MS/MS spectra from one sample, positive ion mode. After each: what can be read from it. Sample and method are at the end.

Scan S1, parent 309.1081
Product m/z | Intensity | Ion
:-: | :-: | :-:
81.0704 | 4 | C6H9+
84.0450 | 20 | C4H6NO+
114.0552 | 61 | C5H8NO2+
121.0648 | 4 | C8H9O+
131.0856 | 5 | C10H11+
142.0500 | 100 | C6H8NO3+
143.0856 | 5 | C11H11+
145.1008 | 5 | C11H13+
152.0704 | 11 | C8H10NO2+
161.0595 | 5 | C10H9O2+
161.0959 | 7 | C11H13O+
163.0752 | 5 | C10H11O2+
170.0445 | 7 | C7H8NO4+
171.0798 | 5 | C12H11O+
173.0969 | 5 | C12H13O+
175.0746 | 8 | 
175.1116 | 5 | C12H15O+
177.0898 | 5 | 
183.0878 | 7 | 
189.0911 | 7 | C12H13O2+
203.1066 | 6 | C13H15O2+
217.0852 | 6 | 
217.1216 | 6 | 
219.2169 | 12 | 
245.0786 | 7 | 
245.1171 | 4 | 
248.1481 | 6 | 
291.0890 | 5 | 
291.1279 | 5 | 
Interpretation: Ion formula probably C14H17N2O6+. This spectrum alone may not be enough to confirm it. (p = 0.64). Retention 2.8 min.

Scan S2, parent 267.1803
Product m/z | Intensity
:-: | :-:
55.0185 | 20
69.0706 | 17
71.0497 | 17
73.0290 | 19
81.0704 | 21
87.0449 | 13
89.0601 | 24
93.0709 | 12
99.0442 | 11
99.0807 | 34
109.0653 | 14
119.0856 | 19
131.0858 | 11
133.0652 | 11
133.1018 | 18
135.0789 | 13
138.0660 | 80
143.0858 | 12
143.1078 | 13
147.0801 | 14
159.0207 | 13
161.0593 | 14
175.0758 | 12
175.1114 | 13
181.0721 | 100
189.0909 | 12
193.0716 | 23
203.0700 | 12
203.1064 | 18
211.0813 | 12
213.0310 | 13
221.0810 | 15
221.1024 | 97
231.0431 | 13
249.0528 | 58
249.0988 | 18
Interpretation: Ion formula probably C12H27O6+. A better scan would help confirm this. Retention 3.0 min.

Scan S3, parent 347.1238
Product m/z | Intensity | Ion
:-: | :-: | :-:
55.0185 | 9 | C3H3O+
74.0969 | 6 | C4H12N+
92.0497 | 14 | C6H6N+
119.0854 | 6 | C9H11+
120.0437 | 7 | C7H6NO+
138.0546 | 29 | C7H8NO2+
157.1003 | 6 | 
164.0703 | 13 | C9H10NO2+
166.0502 | 29 | C8H8NO3+
182.0808 | 20 | C9H12NO3+
198.0913 | 13 | C13H12NO+
212.1061 | 6 | 
213.1264 | 7 | 
218.7433 | 9 | 
226.0865 | 42 | C14H12NO2+
240.1019 | 11 | C15H14NO2+
241.0975 | 54 | C14H13N2O2+
241.1225 | 11 | C16H17O2+
242.1049 | 6 | C14H14N2O2+•
255.1102 | 14 | 
256.0954 | 11 | C12H16O6+•
258.1113 | 11 | 
259.1038 | 7 | 
265.0927 | 6 | 
267.1105 | 7 | C13H17NO5+•
268.0968 | 21 | C16H14NO3+
269.0914 | 20 | 
283.1064 | 21 | 
284.0886 | 8 | 
286.1063 | 16 | 
287.1007 | 50 | 
301.1166 | 51 | 
311.1016 | 16 | 
319.1276 | 20 | 
329.1097 | 14 | 
347.1222 | 100 | precursor
Interpretation: Likely formula C17H18N2O6 ([M+H]+, ion C17H19N2O6+). (p = 0.80). Retention 3.1 min.

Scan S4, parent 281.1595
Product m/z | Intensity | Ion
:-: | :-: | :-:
59.0499 | 33 | C3H7O+
71.0498 | 5 | C4H7O+
73.0475 | 19 | 
83.0500 | 6 | C5H7O+
87.0443 | 8 | C4H7O2+
91.0576 | 17 | 
103.0394 | 100 | C4H7O3+
105.0703 | 5 | C8H9+
109.0648 | 6 | C7H9O+
119.0704 | 7 | C5H11O3+
121.0649 | 5 | C8H9O+
133.1019 | 5 | C10H13+
137.0600 | 6 | C8H9O2+
147.0656 | 8 | C6H11O4+
147.0804 | 12 | C10H11O+
149.0958 | 7 | C10H13O+
153.0545 | 5 | C8H9O3+
161.0587 | 5 | 
161.0961 | 14 | C11H13O+
165.0909 | 5 | C10H13O2+
171.0801 | 5 | 
175.0753 | 12 | 
175.1121 | 8 | 
189.0552 | 5 | 
189.0911 | 10 | 
191.1066 | 6 | C12H15O2+
193.0848 | 5 | 
203.0708 | 5 | 
203.1059 | 5 | 
217.0503 | 5 | 
217.0862 | 8 | 
235.0960 | 6 | 
245.0840 | 5 | 
245.1162 | 6 | 
265.0215 | 7 | 
266.9992 | 43 | 
Interpretation: Likely formula C12H24O7 ([M+H]+, ion C12H25O7+). (p = 0.75). Retention 3.0 min.

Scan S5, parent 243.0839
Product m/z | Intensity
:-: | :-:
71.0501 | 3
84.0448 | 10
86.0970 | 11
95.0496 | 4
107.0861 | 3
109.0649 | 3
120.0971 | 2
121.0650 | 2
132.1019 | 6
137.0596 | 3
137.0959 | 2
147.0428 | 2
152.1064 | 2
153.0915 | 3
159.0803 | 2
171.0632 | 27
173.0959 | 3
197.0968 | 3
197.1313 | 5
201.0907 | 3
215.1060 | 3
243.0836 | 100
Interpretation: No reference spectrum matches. No formula scored well. Low-mass fragments fit 159.0803 C11H11O+, 84.0448 C4H6NO+. Retention 3.0 min.

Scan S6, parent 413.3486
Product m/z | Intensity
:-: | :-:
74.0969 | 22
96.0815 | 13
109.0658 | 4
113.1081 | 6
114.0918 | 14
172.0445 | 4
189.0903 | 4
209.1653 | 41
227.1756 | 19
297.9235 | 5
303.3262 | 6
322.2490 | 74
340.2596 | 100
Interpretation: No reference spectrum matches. Tentative formulas, best first: C22H45N4O3+, score 0.22. Low-mass fragments fit 114.0918 C6H12NO+, 74.0969 C4H12N+. Retention 3.1 min.

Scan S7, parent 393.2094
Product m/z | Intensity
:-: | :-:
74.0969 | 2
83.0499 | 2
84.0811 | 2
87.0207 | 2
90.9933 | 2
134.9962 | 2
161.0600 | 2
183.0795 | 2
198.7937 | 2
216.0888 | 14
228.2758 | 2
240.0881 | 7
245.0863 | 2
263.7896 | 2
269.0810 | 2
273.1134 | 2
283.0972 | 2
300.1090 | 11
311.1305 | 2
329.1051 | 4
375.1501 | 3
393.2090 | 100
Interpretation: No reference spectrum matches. No formula scored well. Low-mass fragments fit 84.0811 C5H10N+, 74.0969 C4H12N+. Retention 2.8 min.

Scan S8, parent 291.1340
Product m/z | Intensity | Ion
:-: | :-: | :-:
87.0448 | 6 | C4H7O2+
93.0705 | 6 | C7H9+
98.0607 | 13 | C5H8NO+
105.0700 | 5 | C8H9+
116.0706 | 22 | C5H10NO2+
121.0652 | 6 | C8H9O+
144.0811 | 19 | C10H10N+
145.1014 | 9 | C11H13+
147.0806 | 6 | C10H11O+
149.0955 | 5 | C10H13O+
155.0849 | 8 | C12H11+
157.1010 | 7 | C12H13+
159.0802 | 5 | C11H11O+
161.0957 | 8 | C11H13O+
170.0605 | 11 | C11H8NO+
171.1161 | 5 | C13H15+
173.0957 | 7 | C12H13O+
175.0754 | 6 | C11H11O2+
183.1176 | 5 | C14H15+
185.0958 | 7 | C13H13O+
188.0706 | 100 | C11H10NO2+
189.0911 | 6 | C12H13O2+
199.1126 | 8 | C14H15O+
201.0914 | 8 | C13H13O2+
203.0708 | 9 | C12H11O3+
203.1077 | 6 | C13H15O2+
205.0981 | 8 | C11H13N2O2+
217.0864 | 5 | C13H13O3+
217.1216 | 6 | 
219.7668 | 14 | 
227.1059 | 12 | 
245.0805 | 6 | C14H13O4+
245.1172 | 9 | 
273.0813 | 5 | 
273.1212 | 19 | 
291.1327 | 62 | precursor
Interpretation: Likely formula C15H18N2O4 ([M+H]+, ion C15H19N2O4+). (p = 0.83). Retention 2.9 min.

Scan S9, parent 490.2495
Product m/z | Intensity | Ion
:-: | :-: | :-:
57.0341 | 7 | C3H5O+
74.0970 | 18 | 
87.0442 | 10 | C4H7O2+
89.0602 | 38 | C4H9O2+
99.0444 | 10 | C5H7O2+
103.0393 | 100 | C4H7O3+
133.0863 | 32 | C6H13O3+
145.0863 | 8 | C7H13O3+
147.0650 | 16 | C6H11O4+
163.0975 | 5 | C7H15O4+
220.0675 | 12 | 
223.9366 | 5 | 
270.2861 | 4 | 
335.3372 | 4 | 
349.3080 | 5 | 
455.3601 | 5 | 
Interpretation: Likely formula C19H36O13 ([M+NH4]+, ion C19H40NO13+). (p = 0.74). Retention 3.1 min.

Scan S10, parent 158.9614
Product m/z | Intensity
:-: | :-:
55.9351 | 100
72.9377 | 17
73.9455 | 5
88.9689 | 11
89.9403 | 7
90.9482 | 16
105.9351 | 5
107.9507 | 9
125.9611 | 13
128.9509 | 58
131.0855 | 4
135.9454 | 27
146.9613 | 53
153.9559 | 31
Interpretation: Reads as inorganic or metal-containing ion. (p = 0.80). Retention 2.9 min.

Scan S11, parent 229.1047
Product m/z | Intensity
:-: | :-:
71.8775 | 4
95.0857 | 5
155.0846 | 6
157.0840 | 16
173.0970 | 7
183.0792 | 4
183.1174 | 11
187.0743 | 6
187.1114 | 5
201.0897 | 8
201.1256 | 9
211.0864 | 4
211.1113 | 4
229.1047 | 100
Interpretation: Likely formula C9H18O5 ([M+Na]+, ion C9H18NaO5+). Retention 2.9 min.

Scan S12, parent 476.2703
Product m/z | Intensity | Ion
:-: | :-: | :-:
57.0342 | 10 | C3H5O+
74.0972 | 17 | 
87.0443 | 13 | C4H7O2+
89.0602 | 100 | C4H9O2+
99.0447 | 9 | C5H7O2+
101.0600 | 15 | C5H9O2+
103.0393 | 54 | C4H7O3+
133.0861 | 64 | C6H13O3+
145.0863 | 18 | C7H13O3+
147.0652 | 6 | C6H11O4+
189.1112 | 5 | 
217.2202 | 26 | 
303.3414 | 4 | 
Interpretation: Likely formula C19H38O12 ([M+NH4]+, ion C19H42NO12+). (p = 0.85). Retention 2.9 min.

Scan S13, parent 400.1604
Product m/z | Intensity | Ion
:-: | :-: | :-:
57.0705 | 10 | C4H9+
59.0499 | 8 | C3H7O+
74.0971 | 100 | C4H12N+
79.9218 | 5 | 
87.0444 | 8 | C4H7O2+
103.0394 | 21 | C4H7O3+
104.0430 | 7 | 
183.9629 | 6 | 
218.2020 | 30 | 
259.0985 | 7 | 
277.1071 | 7 | C15H17O5+
303.3320 | 8 | 
310.7318 | 6 | 
319.1185 | 10 | C17H19O6+
365.1219 | 10 | 
Interpretation: Ion formula probably C18H26NO9+. A better scan would help confirm this. (p = 0.71). Retention 3.0 min.

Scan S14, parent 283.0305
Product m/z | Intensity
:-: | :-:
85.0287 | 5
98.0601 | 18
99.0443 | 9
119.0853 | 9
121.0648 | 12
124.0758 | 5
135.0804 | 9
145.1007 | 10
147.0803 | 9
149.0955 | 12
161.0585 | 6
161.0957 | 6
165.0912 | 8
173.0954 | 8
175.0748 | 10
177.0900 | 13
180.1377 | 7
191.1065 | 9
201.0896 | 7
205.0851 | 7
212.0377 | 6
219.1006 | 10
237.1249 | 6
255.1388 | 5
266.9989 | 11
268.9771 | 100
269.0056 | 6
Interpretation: Reads as inorganic or metal-containing ion. A better scan would help confirm this. (p = 0.78). Retention 3.0 min.

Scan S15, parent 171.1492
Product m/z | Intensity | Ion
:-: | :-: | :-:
55.0550 | 11 | C4H7+
72.0450 | 94 | C3H6NO+
83.0861 | 27 | C6H11+
89.0715 | 100 | C3H9N2O+
143.0853 | 7 | 
156.0932 | 4 | 
171.1493 | 88 | precursor
Interpretation: Likely formula C9H18N2O ([M+H]+, ion C9H19N2O+). (p = 0.89). Retention 2.9 min.
Chance of each structure for C9H18N2O [M+H]+: 3-Cyclohexyl-1,1-dimethylurea, CN(C)C(=O)NC1CCCCC1 (0.23); something else (0.77)

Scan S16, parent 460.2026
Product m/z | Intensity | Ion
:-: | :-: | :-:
74.0971 | 21 | 
87.0446 | 6 | C4H7O2+
89.0603 | 7 | C4H9O2+
99.0444 | 7 | C5H7O2+
101.0603 | 7 | C5H9O2+
103.0394 | 100 | C4H7O3+
147.0652 | 11 | C6H11O4+
218.2018 | 18 | 
303.3166 | 4 | 
Interpretation: Ion formula probably C17H34NO13+. (p = 0.71). Retention 2.9 min.

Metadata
Source given for the study: environmental samples
Acquired on: Q Exactive HF
Preparation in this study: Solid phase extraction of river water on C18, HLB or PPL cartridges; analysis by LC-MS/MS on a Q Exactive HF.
Material: river water dissolved organic matter
Extract: PPL solid phase extraction
Data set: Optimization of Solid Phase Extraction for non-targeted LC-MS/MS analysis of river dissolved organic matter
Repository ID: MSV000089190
